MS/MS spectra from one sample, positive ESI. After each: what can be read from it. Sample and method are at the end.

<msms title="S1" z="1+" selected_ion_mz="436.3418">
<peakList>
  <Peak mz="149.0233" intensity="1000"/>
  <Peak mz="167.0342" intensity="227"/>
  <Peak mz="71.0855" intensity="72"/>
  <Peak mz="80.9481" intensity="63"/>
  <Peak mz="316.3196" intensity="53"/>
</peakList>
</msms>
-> Likely formula C26H42O4 ([M+NH4]+, ion C26H46NO4+). (p = 0.93). Retention 3.0 min. Collision energy 30.
Possible structures for C26H42O4 [M+NH4]+ (probability): Dinonyl phthalate, CCCCCCCCCOC(=O)c1ccccc1C(=O)OCCCCCCCCC, p=11%; Octyl decyl phthalate, CCCCCCCCCCOC(=O)c1ccccc1C(=O)OCCCCCCCC, p=5%; 1-O-heptyl 2-O-undecyl benzene-1,2-dicarboxylate, CCCCCCCCCCCOC(=O)c1ccccc1C(=O)OCCCCCCC, p=4%; bis(2-ethylheptyl) benzene-1,2-dicarboxylate, CCCCCC(CC)COC(=O)c1ccccc1C(=O)OCC(CC)CCCCC, p=3%; not listed, p=77%
Peak formulas, by exact mass: 167.0342 C8H7O4+; 149.0233 C8H5O3+; 71.0855 C5H11+

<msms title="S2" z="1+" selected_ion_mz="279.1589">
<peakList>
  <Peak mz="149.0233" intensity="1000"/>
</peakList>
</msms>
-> Likely formula C16H22O4 ([M+H]+, ion C16H23O4+). Class: Benzene and substituted derivatives. (p = 0.77). Retention 3.0 min. Collision energy 30.
Possible structures for C16H22O4 [M+H]+ (probability): Dibutyl phthalate, CCCCOC(=O)c1ccccc1C(=O)OCCCC, p=44%; Diisobutyl phthalate, CC(C)COC(=O)c1ccccc1C(=O)OCC(C)C, p=6%; Octyl hydrogen phthalate, CCCCCCCCOC(=O)c1ccccc1C(=O)O, p=5%; not listed, p=45%
Peak formulas, by exact mass: 149.0233 C8H5O3+ (C8H18O lost)

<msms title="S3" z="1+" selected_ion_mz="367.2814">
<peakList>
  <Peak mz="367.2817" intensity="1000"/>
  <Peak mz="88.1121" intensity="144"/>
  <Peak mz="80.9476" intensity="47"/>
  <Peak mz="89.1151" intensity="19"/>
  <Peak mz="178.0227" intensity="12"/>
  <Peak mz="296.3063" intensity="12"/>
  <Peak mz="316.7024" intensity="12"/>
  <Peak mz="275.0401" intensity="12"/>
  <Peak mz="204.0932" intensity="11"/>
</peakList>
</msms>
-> Ion formula C20H40NaO4+; adduct and structure open. Another ion of the same compound would help confirm this. Retention 3.0 min. Collision energy 30.

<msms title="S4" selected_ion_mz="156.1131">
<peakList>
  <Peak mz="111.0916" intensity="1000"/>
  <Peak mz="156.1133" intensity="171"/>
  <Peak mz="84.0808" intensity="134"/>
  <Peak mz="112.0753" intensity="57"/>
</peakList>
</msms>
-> Likely formula C7H13N3O ([M+H]+, ion C7H14N3O+). (p = 0.71). Retention 3.0 min. Collision energy 30.
Peak formulas, by exact mass: 156.1133 C7H14N3O+ precursor; 112.0753 C6H10NO+ (CH4N2 lost); 111.0916 C6H11N2+ (CH3NO lost); 84.0808 C5H10N+ (C2H4N2O lost)

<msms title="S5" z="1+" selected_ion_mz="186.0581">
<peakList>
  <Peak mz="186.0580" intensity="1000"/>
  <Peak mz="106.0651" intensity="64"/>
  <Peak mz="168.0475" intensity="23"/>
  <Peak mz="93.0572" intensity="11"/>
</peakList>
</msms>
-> Best ion formula, uncertain: C8H12NO2S+. This spectrum alone may not be enough to confirm it. (p = 0.81). Retention 3.0 min. Collision energy 30.
Peak formulas, by exact mass: 186.0580 C8H12NO2S+ precursor; 168.0475 C8H10NOS+ (H2O lost); 106.0651 C7H8N+ (CH4O2S lost); 93.0572 C6H7N+•

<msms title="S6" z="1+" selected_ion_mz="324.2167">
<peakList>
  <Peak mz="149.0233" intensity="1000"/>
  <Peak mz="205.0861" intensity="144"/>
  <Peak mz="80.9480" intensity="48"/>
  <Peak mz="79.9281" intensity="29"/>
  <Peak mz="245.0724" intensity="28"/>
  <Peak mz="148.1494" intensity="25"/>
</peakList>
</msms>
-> Likely formula C18H26O4 ([M+NH4]+, ion C18H30NO4+). (p = 0.98). Retention 3.0 min. Collision energy 30.
Possible structures for C18H26O4 [M+NH4]+ (probability): 1-O-butyl 2-O-hexyl benzene-1,2-dicarboxylate, CCCCCCOC(=O)c1ccccc1C(=O)OCCCC, p=12%; not listed, p=88%
Peak formulas, by exact mass: 149.0233 C8H5O3+ (C10H25NO lost)

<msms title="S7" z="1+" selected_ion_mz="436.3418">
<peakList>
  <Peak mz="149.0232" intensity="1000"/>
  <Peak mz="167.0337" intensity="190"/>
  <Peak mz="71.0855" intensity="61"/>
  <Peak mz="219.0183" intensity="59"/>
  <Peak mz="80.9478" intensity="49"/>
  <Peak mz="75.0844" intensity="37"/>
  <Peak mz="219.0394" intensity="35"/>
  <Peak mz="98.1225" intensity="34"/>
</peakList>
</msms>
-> Likely formula C26H42O4 ([M+NH4]+, ion C26H46NO4+). (p = 0.92). Retention 3.1 min. Collision energy 30.
Possible structures for C26H42O4 [M+NH4]+ (probability): Dinonyl phthalate, CCCCCCCCCOC(=O)c1ccccc1C(=O)OCCCCCCCCC, p=11%; Octyl decyl phthalate, CCCCCCCCCCOC(=O)c1ccccc1C(=O)OCCCCCCCC, p=5%; 1-O-heptyl 2-O-undecyl benzene-1,2-dicarboxylate, CCCCCCCCCCCOC(=O)c1ccccc1C(=O)OCCCCCCC, p=4%; bis(2-ethylheptyl) benzene-1,2-dicarboxylate, CCCCCC(CC)COC(=O)c1ccccc1C(=O)OCC(CC)CCCCC, p=3%; not listed, p=77%
Peak formulas, by exact mass: 167.0337 C8H7O4+; 149.0232 C8H5O3+; 71.0855 C5H11+

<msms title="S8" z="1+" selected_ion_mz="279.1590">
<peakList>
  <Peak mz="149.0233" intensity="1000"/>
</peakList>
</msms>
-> Likely formula C16H22O4 ([M+H]+, ion C16H23O4+). (p = 0.77). Retention 3.1 min. Collision energy 30.
Possible structures for C16H22O4 [M+H]+ (probability): Dibutyl phthalate, CCCCOC(=O)c1ccccc1C(=O)OCCCC, p=44%; Diisobutyl phthalate, CC(C)COC(=O)c1ccccc1C(=O)OCC(C)C, p=6%; Octyl hydrogen phthalate, CCCCCCCCOC(=O)c1ccccc1C(=O)O, p=5%; not listed, p=45%
Peak formulas, by exact mass: 149.0233 C8H5O3+ (C8H18O lost)

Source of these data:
Source: Homo sapiens
Acquired on: Thermo Q Exactive HF hybrid Orbitrap
This injection: time: 6 days; method: reversed phase C18, positive mode; mass range: lowmz; treatment: fatty acid supplementation; material: iPSC-derived cardiomyocytes; genotype: HADHA mutant
Data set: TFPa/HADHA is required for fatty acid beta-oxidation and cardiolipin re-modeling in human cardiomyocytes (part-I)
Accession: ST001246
